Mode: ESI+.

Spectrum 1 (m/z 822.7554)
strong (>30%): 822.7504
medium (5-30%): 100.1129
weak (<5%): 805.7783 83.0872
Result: Best ion formula, uncertain: C51H100NO6+. Estimated probability 0.89. It comes off at 583 s.

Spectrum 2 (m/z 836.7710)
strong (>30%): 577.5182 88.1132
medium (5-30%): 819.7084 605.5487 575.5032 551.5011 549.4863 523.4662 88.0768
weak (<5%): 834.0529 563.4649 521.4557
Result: Best ion formula, uncertain: C52H102NO6+. This scan alone may not settle the call. Estimated probability 0.73. It comes off at 586 s.
Fragment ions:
- m/z 605.5487 C39H73O4+
- m/z 577.5182 C37H69O4+
- m/z 551.5011 C35H67O4+
- m/z 549.4863 C35H65O4+

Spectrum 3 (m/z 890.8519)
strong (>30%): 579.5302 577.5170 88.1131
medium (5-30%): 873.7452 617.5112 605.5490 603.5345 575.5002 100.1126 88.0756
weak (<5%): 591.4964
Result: Low-mass fragments fit 100.1126 C6H14N+, 88.1131 C5H14N+, 88.0756 C4H10NO+. Formula: undetermined. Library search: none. It comes off at 606 s.

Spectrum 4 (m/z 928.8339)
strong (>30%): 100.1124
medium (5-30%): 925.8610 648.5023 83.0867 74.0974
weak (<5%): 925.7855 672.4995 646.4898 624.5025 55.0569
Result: Best ion formula, uncertain: C59H110NO6+. This scan alone may not settle the call. Estimated probability 0.74. It comes off at 607 s.

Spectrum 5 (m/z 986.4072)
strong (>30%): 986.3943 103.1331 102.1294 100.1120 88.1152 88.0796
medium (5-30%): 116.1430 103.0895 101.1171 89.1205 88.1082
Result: Low-mass fragments fit 116.1430 C7H18N+, 100.1120 C6H14N+. Formula: undetermined. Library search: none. It comes off at 627 s.

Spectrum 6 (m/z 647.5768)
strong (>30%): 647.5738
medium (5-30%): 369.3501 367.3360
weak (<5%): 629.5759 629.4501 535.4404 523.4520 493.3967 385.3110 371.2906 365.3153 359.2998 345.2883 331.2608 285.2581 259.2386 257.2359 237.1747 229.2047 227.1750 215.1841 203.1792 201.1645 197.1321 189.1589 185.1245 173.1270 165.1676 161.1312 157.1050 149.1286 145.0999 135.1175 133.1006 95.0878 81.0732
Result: Probably CE 18:3, C45H74O2, as [M+H]+. Estimated probability 0.76. It comes off at 628 s.
Fragment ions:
- m/z 647.5738 C45H75O2+ precursor
- m/z 523.4520 C36H59O2+
- m/z 385.3110 C26H41O2+
- m/z 369.3501 C27H45+
- m/z 367.3360 C27H43+
- m/z 285.2581 C21H33+
- m/z 203.1792 C15H23+
- m/z 201.1645 C15H21+

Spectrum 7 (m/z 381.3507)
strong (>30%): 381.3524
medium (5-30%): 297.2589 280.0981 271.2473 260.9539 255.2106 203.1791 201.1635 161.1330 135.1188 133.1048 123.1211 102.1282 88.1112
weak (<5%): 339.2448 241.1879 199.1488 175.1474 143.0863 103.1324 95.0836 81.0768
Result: Best ion formula, uncertain: C28H45+. It comes off at 648 s.

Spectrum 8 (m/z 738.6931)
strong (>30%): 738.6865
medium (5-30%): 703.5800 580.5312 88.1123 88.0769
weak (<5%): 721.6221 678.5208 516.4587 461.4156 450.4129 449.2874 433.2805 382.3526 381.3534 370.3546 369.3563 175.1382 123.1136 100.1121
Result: Low-mass fragments fit 100.1121 C6H14N+, 88.1123 C5H14N+. Formula: undetermined. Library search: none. It comes off at 655 s.

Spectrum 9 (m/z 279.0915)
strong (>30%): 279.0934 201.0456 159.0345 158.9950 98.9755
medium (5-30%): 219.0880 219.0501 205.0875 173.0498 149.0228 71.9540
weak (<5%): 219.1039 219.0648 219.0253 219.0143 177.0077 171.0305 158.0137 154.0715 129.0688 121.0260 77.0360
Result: Likely metal adduct ion. Estimated probability 0.56. It comes off at 674 s.

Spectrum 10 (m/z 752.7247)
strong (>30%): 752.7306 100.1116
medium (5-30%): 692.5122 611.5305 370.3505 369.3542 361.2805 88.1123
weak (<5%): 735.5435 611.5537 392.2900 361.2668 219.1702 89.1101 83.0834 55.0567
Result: Best ion formula, uncertain: C51H94NO2+. Estimated probability 0.57. It comes off at 674 s.
Fragment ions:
- m/z 752.7306 C51H94NO2+ precursor
- m/z 369.3542 C27H45+

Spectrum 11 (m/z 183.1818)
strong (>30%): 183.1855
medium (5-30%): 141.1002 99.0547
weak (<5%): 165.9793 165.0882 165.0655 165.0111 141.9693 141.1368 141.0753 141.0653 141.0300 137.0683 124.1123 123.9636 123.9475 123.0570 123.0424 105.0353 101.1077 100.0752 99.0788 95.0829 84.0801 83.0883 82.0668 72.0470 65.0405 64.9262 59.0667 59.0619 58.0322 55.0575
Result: Formula: undetermined. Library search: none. It comes off at 689 s.

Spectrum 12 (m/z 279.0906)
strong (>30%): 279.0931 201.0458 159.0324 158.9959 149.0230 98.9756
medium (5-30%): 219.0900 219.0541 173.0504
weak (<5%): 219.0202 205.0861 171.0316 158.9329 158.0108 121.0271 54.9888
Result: Likely metal adduct ion. Estimated probability 0.56. It comes off at 698 s.

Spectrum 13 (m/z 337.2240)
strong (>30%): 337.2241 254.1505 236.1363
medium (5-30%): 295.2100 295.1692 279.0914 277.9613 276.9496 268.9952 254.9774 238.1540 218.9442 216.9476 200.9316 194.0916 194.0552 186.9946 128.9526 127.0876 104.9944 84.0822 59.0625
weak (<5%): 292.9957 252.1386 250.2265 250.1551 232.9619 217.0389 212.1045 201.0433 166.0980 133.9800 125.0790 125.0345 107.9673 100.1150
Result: Low-mass fragments fit 127.0876 C6H11N2O+, 125.0345 C5H5N2O2+. Formula: undetermined. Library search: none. It comes off at 714 s.

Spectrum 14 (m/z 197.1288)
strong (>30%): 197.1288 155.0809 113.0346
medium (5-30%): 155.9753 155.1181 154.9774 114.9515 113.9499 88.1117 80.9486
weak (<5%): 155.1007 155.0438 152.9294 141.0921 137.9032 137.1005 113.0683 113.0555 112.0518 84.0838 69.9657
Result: Best ion formula, uncertain: C10H17N2O2+. This ion alone may not settle the call. Estimated probability 0.76. It comes off at 758 s.
Fragment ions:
- m/z 197.1288 C10H17N2O2+ precursor
- m/z 155.1181 C8H15N2O+ (C2H2O lost)
- m/z 155.0809 C7H11N2O2+ (C3H6 lost)
- m/z 141.0921 C8H13O2+ (C2H4N2 lost)
- m/z 113.0346 C4H5N2O2+ (C6H12 lost)
- m/z 88.1117 C5H14N+

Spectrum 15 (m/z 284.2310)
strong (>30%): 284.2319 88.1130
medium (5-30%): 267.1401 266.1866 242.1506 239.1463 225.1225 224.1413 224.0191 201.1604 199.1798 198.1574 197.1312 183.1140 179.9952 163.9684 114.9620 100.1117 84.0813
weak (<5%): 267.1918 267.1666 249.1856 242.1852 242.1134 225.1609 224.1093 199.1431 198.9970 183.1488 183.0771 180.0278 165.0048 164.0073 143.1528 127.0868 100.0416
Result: Low-mass fragments fit 100.1117 C6H14N+, 88.1130 C5H14N+, 84.0813 C5H10N+. Formula: undetermined. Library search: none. It comes off at 762 s.

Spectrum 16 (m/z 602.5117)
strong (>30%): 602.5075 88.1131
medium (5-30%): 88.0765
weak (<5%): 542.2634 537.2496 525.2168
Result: Low-mass fragments fit 88.1131 C5H14N+, 88.0765 C4H10NO+. Ranked ion formulas (unconfirmed): C38H68NO4+ (64% of fragment height). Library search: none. It comes off at 798 s.

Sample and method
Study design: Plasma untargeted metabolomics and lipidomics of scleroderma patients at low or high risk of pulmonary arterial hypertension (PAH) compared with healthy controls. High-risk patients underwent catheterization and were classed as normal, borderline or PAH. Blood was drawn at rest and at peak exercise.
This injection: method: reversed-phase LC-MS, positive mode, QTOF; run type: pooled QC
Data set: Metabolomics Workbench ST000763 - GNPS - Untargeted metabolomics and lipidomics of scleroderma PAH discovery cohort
